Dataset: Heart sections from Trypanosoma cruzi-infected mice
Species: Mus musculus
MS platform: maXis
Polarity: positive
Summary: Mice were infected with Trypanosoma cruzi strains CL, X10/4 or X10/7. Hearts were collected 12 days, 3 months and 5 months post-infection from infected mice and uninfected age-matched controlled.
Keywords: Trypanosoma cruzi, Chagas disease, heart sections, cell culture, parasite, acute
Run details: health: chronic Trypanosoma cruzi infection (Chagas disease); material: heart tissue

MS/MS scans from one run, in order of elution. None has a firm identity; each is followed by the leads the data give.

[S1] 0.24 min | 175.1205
97.0773:8[C5H9N2+ (CH6N2O2 lost)] 115.0815:7 116.0707:23 123.0154:5 130.0976:43[C5H12N3O+ (CH3NO lost)] 158.0920:10 175.1211:100[C6H15N4O2+ precursor]
Annotation?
[M+H]+ of C6H14N4O2, probably Arginine, NC(N)=NCCCC(N)C(=O)O. Confidence 0.87.
Candidates for C6H14N4O2 [M+H]+, with the chance of each: 0.87 Arginine, NC(N)=NCCCC(N)C(=O)O; 0.13 other

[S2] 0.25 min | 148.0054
84.0455:100[C4H6NO+ (O2S lost)] 84.0814:42 102.0559:4 113.0232:5 130.0504:22 148.0049:8
What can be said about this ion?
[M+H-2H2O]+ of C4H9NO5S, probably Homocysteic acid, NC(CCS(=O)(=O)O)C(=O)O. Confidence 0.88.
Candidates for C4H9NO5S [M+H-2H2O]+, with the chance of each: 0.88 Homocysteic acid, NC(CCS(=O)(=O)O)C(=O)O; 0.12 other

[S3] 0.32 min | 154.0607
82.0400:6[C3H4N3+ (C3H4O2 lost)] 85.0793:13 88.9972:15 107.0044:5 110.0726:15[C5H8N3+ (CO2 lost)] 123.0130:7 125.0134:13 131.0203:7 136.0502:100[C6H6N3O+ (H2O lost)] 137.0547:5 149.0257:5 154.0583:7
What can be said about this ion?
Ion C6H8N3O2+, likely [M+H]+ of C6H7N3O2; structure open. This scan alone may not settle the call. Confidence 0.84.

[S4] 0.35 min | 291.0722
84.0520:4 84.0808:9[C5H10N+] 85.0326:4 112.8988:5 118.0001:4 137.0712:4 142.9520:9 159.0287:100 169.9855:20[C4N3O5+] 182.9931:4 184.0155:17 196.8905:5 249.0371:7 291.0734:13[C10H12N4NaO5+ precursor]
What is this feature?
Tentatively Inosine, O=c1nc[nH]c2c1ncn2C1OC(CO)C(O)C1O (C10H12N4O5, [M+Na]+). Likely class: Purine nucleosides. This scan alone may not settle the call. Confidence 0.69.
Candidates for C10H12N4O5 [M+Na]+, with the chance of each: 0.69 Inosine, O=c1nc[nH]c2c1ncn2C1OC(CO)C(O)C1O; 0.04 Allopurinol riboside, OCC1OC(n2ncc3c(O)ncnc32)C(O)C1O; 0.27 other

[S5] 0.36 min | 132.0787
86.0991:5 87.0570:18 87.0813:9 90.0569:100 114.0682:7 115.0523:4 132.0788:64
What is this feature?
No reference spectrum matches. No confident formula. Precursor loses CH3NO to 87.0570. Low-mass fragments fit 90.0569 C3H8NO2+, 87.0570 C3H7N2O+.

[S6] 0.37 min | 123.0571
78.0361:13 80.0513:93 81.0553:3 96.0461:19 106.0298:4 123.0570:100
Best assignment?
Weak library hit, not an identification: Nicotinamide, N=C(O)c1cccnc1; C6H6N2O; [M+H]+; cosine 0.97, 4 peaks. No confident formula. Precursor loses HCN to 96.0461, HNCO to 80.0513, CH3NO to 78.0361. Low-mass fragments fit 80.0513 C5H6N+.

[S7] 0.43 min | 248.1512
80.0518:18[C5H6N+] 85.0289:100[C4H5O2+] 96.0456:7[C5H6NO+] 103.0406:7[C4H7O3+] 123.0565:87 129.0784:7 132.0248:5 136.9363:5 144.1031:11[C7H14NO2+] 149.0077:5 153.0452:5 157.0447:5 172.9547:5 248.1498:29[C11H22NO5+ precursor]
What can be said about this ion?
Likely the lipid CAR 4:0;O (C11H21NO5, [M+H]+). Confidence 0.74.

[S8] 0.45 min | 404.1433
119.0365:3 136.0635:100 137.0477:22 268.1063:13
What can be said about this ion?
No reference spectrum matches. Candidate ion formulas, none certain: C13H26NO13+ (94% of fragment height).

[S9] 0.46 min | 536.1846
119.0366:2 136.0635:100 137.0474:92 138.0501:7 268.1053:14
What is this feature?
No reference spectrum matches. Candidate ion formulas, none certain: C17H35N3O14P+ (100% of fragment height).

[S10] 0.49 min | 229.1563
96.0824:9[C6H10N+] 98.0633:2 114.0570:7[C5H8NO2+] 114.0922:4[C6H12NO+] 116.0722:2 124.0762:4[C7H10NO+] 142.0874:55[C7H12NO2+ (C4H9NO lost)] 143.0895:2 170.0866:1 229.1569:100[C11H21N2O3+ precursor]
Which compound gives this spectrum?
Tentatively Tmap, CC(C(=O)N1CCCC1C(=O)[O-])[N+](C)(C)C (C11H21N2O3, [M]+). Confidence 0.69.
Candidates, with the chance of each: 0.69 Tmap, CC(C(=O)N1CCCC1C(=O)[O-])[N+](C)(C)C as [M]+; 0.03 C[N+](C)(C)CCC(=O)N1CCCC1C(=O)O as [M]+ (in silico); 0.28 other

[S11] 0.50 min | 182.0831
79.0536:8[C6H7+] 91.0560:100[C7H7+ benzyl/tropylium] 92.0603:10 95.0515:43[C6H7O+ from *c1ccc(O)cc1] 107.0491:15[C7H7O+ hydroxybenzyl] 108.9181:7 109.0666:8[C7H9O+ from *Cc1ccc(O)cc1] 119.0511:57[C8H7O+ (CH5NO2 lost)] 120.0536:14 123.0474:58 131.9783:7 136.0779:69[C8H10NO+ tyrosine immonium] 165.0571:17[C9H9O3+ (NH3 lost)] 182.0829:12[C9H12NO3+ precursor]
Best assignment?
[M+H]+ of C9H11NO3, probably Tyrosine, NC(Cc1ccc(O)cc1)C(=O)O. Likely class: Carboxylic acids and derivatives. Confidence 0.87.
Candidates for C9H11NO3 [M+H]+, with the chance of each: 0.87 Tyrosine, NC(Cc1ccc(O)cc1)C(=O)O; 0.13 other

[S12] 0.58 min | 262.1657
85.0305:100[C4H5O2+] 86.0331:10 94.0551:8 103.0426:8 115.0219:11 132.0834:8[C9H10N+] 132.1023:8[C6H14NO2+] 136.0600:13 144.1075:10 163.0890:7 173.9822:9 184.0145:9 218.0112:7 262.1666:33[C12H24NO5+ precursor]
Best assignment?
Ion formula probably C12H24NO5+. Confidence 0.79.

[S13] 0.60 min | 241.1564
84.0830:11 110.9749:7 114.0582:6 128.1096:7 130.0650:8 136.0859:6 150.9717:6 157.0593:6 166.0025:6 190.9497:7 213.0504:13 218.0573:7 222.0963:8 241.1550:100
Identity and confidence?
Ion formula probably C12H21N2O3+. This scan alone may not settle the call.

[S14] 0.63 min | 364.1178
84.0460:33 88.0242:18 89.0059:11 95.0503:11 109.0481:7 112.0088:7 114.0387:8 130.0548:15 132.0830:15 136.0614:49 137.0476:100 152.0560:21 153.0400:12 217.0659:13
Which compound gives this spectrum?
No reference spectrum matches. Candidate ion formulas, none certain: C13H22N3O7S+ (93% of fragment height). Low-mass fragments fit 84.0460 C4H6NO+.

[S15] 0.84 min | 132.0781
86.0338:8 86.0955:9 87.0610:7 90.0558:100[C3H8NO2+ (CH2N2 lost)] 90.9491:24 95.0489:11 97.0060:17 99.0019:11 103.0565:34 105.0438:10 108.0099:9 110.9664:11 124.9757:7 132.0790:51[C4H10N3O2+ precursor]
What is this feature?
Tentatively Creatine, CN(CC(=O)O)C(=N)N (C4H9N3O2, [M+H]+). This scan alone may not settle the call. Confidence 0.62.
Candidates for C4H9N3O2 [M+H]+, with the chance of each: 0.62 Creatine, CN(CC(=O)O)C(=N)N; 0.04 2-carbamimidamidopropanoic acid, CC(NC(=N)N)C(=O)O; 0.03 2-[[(E)-aminomethylideneamino]-methylamino]acetic acid, CN(CC(=O)O)N=CN; 0.31 other
